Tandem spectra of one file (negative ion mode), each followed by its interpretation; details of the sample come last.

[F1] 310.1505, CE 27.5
130.0873 = 100.0 (C6H12NO2-) / 59.0138 = 29.5 (C2H3O2-) / 89.0244 = 26.9 (C3H5O3-) / 71.0138 = 19.9 (C3H3O2-) / 101.0244 = 7.1 (C4H5O3-) / 119.0350 = 6.2 (C4H7O4-) / 179.0558 = 5.7 (C6H11O6-) / 113.0245 = 5.5 (C5H5O3-)
Result: Ion formula probably C12H24NO8-.

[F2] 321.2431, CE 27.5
321.2438 = 100.0 (precursor) / 293.2481 = 36.9 / 73.0295 = 30.1 (C3H5O2-) / 59.0137 = 25.8 (C2H3O2-) / 78.9590 = 13.4 / 275.2383 = 12.8 (C19H31O-) / 263.2391 = 9.2 (C18H31O-) / 71.0138 = 7.7 (C3H3O2-) / 58.0059 = 6.1 / 294.2520 = 5.0 / 125.0609 = 4.7 (C7H9O2-) / 139.0769 = 4.5 (C8H11O2-) / 85.0295 = 4.2 (C4H5O2-) / 265.2534 = 3.6 (C18H33O-) / 257.2278 = 2.8 (C19H29-) / 155.1439 = 2.7 (C10H19O-) / 97.0661 = 2.6 (C6H9O-) / 146.9261 = 1.7 / 303.2301 = 1.7 / 109.0662 = 1.6 (C7H9O-) / 248.0295 = 1.5 / 283.6935 = 1.5
Result: Ion formula probably C20H33O3-.

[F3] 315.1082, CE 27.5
153.0556 = 100.0 (C8H9O3-) / 123.0451 = 66.7 (C7H7O2-) / 315.1081 = 10.9 (precursor) / 109.0294 = 8.8 (C6H5O2-) / 135.0452 = 7.0 (C8H7O2-) / 59.0137 = 6.9 (C2H3O2-) / 153.0201 = 5.8 (C7H5O4-) / 154.0591 = 4.8
Result: [M-H]- of C14H20O8; a weak lead is Cimidahurinine, OCCc1ccc(O)c(OC2OC(CO)C(O)C(O)C2O)c1 or something close to it. Class: Organooxygen compounds.
Possible structures for C14H20O8 [M-H]- (probability): 0.10 2-Hydroxy-4-(2-hydroxyethyl)phenyl-beta-D-glucopyranoside, OCCc1ccc(OC2OC(CO)C(O)C(O)C2O)c(O)c1; 0.05 Cimidahurinine, OCCc1ccc(O)c(OC2OC(CO)C(O)C(O)C2O)c1; 0.85 something else

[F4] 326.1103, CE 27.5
134.0472 = 100.0 (C5H4N5- deprotonated adenine) / 59.0138 = 6.8 (C2H3O2-) / 149.0243 = 4.5 (C8H5O3-) / 165.0556 = 4.3 (C9H9O3-)
Result: Likely Adenosine, Nc1ncnc2c1ncn2C1OC(CO)C(O)C1O (C10H13N5O4, [M+CH3COO]-). Class: Purine nucleosides.
Possible structures for C10H13N5O4 [M+CH3COO]- (probability): 0.71 Adenosine, Nc1ncnc2c1ncn2C1OC(CO)C(O)C1O; 0.29 something else

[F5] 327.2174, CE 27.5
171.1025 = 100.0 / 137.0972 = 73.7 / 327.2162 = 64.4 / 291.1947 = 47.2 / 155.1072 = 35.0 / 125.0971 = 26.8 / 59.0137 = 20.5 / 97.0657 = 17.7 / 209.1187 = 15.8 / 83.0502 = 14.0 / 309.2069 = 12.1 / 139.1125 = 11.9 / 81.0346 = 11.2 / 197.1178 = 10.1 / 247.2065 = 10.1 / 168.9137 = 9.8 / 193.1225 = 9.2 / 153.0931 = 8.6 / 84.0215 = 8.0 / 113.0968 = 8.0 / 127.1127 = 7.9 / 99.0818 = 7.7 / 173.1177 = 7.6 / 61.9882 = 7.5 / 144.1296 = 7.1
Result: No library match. Formula: undetermined. Neutral losses: H2O to 309.2069. Small ions: 137.0972 C9H13O-, 127.1127 C8H15O-, 125.0971 C8H13O-, 99.0818 C6H11O-, 97.0657 C6H9O-, 83.0502 C5H7O-, 81.0346 C5H5O-, 59.0137 C2H3O2-.

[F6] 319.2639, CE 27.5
319.2639 = 100.0 (precursor) / 277.2534 = 11.7 (C19H33O-) / 81.0345 = 5.4 (C5H5O-) / 122.0374 = 2.0 (C7H6O2-•) / 275.2748 = 1.9 (C20H35-) / 79.0553 = 1.3 (C6H7-) / 278.2568 = 1.3 / 54.0803 = 0.6 / 72.9631 = 0.5 / 211.0529 = 0.5
Result: Likely Adipostatin A, CCCCCCCCCCCCCCCc1cc(O)cc(O)c1 or a close isomer (C21H36O2, [M-H]-). Class: Phenols.
Possible structures for C21H36O2 [M-H]- (probability): 0.81 Adipostatin A, CCCCCCCCCCCCCCCc1cc(O)cc(O)c1; 0.19 something else

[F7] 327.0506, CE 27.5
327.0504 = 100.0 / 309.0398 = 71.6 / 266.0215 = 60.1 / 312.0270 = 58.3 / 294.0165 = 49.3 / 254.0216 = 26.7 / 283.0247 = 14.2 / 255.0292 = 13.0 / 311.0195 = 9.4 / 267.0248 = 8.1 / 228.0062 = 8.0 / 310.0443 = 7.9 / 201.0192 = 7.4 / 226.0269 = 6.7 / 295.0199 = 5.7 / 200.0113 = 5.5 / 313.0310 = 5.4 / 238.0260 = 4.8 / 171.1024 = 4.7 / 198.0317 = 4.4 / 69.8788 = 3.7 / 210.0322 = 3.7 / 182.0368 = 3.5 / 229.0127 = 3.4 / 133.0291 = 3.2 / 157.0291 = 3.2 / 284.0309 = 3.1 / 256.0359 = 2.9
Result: Likely formula C17H12O7 ([M-H]-, ion C17H11O7-).

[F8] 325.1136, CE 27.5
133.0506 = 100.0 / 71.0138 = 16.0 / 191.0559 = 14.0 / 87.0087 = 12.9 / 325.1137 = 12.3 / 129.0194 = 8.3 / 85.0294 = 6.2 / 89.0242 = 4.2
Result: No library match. Formula: undetermined. Small ions: 129.0194 C5H5O4-, 87.0087 C3H3O3-, 85.0294 C4H5O2-, 71.0138 C3H3O2-.

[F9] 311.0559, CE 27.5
279.0296 = 100.0 / 251.0347 = 38.4 / 311.0562 = 22.2 (precursor) / 293.2121 = 20.0 / 223.0399 = 14.6 / 59.0138 = 13.7 (C2H3O2-) / 171.1027 = 11.2 / 280.0329 = 10.7 / 195.0451 = 7.2 (C13H7O2-) / 267.0300 = 6.9 / 157.0295 = 6.4 / 235.0397 = 5.9 / 139.1128 = 5.7 / 157.0868 = 5.2 / 225.0191 = 5.0 / 237.0184 = 4.0
Result: Ion formula probably C17H11O6-.

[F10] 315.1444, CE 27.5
75.0087 = 100.0 (C2H3O3-) / 315.1438 = 93.2 (precursor) / 108.0217 = 71.9 (C6H4O2-•) / 152.0114 = 48.3 (C7H4O4-•) / 109.0297 = 25.5 (C6H5O2-) / 153.0194 = 22.2 (C7H5O4-) / 153.0556 = 17.8 (C8H9O3-) / 123.0451 = 13.3 (C7H7O2-) / 72.9930 = 11.6 (C2HO3-)
Result: Likely formula C15H24O7 ([M-H]-, ion C15H23O7-).

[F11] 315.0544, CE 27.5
74.9909 = 100.0 (C2H3OS-) / 136.9914 = 62.1 (C3H5O4S-) / 96.9601 = 29.3 (HO4S-) / 153.0558 = 23.2 (C8H9O3-) / 123.0453 = 18.4 (C7H7O2-) / 120.9966 = 7.2 (C3H5O3S-)
Result: Ion formula probably C13H15O7S-.

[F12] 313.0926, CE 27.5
109.0294 = 100.0 (C6H5O2-) / 121.0295 = 9.1 (C7H5O2-)
Result: Likely formula C14H18O8 ([M-H]-, ion C14H17O8-).

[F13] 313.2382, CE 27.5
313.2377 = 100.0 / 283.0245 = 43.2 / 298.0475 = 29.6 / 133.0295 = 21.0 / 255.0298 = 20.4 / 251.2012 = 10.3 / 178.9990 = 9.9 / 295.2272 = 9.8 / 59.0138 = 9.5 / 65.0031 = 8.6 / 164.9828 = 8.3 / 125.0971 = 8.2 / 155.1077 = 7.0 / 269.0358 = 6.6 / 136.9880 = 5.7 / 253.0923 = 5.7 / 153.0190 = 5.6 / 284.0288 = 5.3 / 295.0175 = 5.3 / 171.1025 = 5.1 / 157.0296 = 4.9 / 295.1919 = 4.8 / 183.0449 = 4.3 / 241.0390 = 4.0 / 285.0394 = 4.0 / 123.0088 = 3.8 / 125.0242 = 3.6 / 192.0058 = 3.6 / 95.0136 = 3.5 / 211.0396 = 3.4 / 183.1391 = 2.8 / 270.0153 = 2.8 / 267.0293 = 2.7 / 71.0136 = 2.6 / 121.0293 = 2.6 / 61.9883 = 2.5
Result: Ion formula probably C18H33O4-.

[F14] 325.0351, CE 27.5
281.0453 = 100.0 (C16H9O5-) / 266.0218 = 41.5 / 237.0191 = 17.1 / 238.0267 = 15.7 / 157.0294 = 12.6 / 210.0320 = 12.5 / 282.0480 = 9.5 / 121.0295 = 9.1 / 194.0368 = 9.0 / 209.0242 = 6.3 / 182.0372 = 6.2 / 207.0449 = 4.9 / 267.0260 = 4.2
Result: Likely formula C17H10O7 ([M-H]-, ion C17H9O7-).
Possible structures for C17H10O7 [M-H]- (probability): 0.08 CC(=O)Oc1cc(O)cc2c1C(=O)c1ccc(C(=O)O)cc1C2=O; 0.06 COc1c(O)c2c(c3c1C(=O)OC3)C(=O)c1c(O)cccc1C2=O; 0.86 something else

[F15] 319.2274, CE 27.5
319.2274 = 100.0 (precursor) / 317.2091 = 5.0 / 277.2166 = 2.9 / 81.0344 = 2.5 (C5H5O-) / 59.0137 = 2.3 (C2H3O2-) / 249.2235 = 1.5 (C17H29O-) / 73.0294 = 1.0 (C3H5O2-) / 122.0377 = 1.0 (C7H6O2-•) / 259.2073 = 1.0 (C18H27O-) / 273.2236 = 0.9 (C19H29O-) / 278.2206 = 0.9 / 121.1345 = 0.6 / 159.1991 = 0.6
Result: Ion formula C20H31O3-; adduct and structure open.

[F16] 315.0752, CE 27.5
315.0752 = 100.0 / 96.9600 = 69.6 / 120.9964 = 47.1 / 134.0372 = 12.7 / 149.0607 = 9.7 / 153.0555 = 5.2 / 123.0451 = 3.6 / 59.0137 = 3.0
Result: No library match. Candidate ion formulas, none certain: C10H19O9S- 0.68. Under C10H19O9S-: fragments: 153.0555 C8H9O3-, 149.0607 C9H9O2-, 123.0451 C7H7O2-, 120.9964 C3H5O3S-, 96.9600 HO4S-, 59.0137 C2H3O2-.

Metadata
Study organism: Bassia scoparia
MS platform: Q Exactive
Dataset: Reference metabolome of Bassia scoparia, several tissues, redundant spectra removed
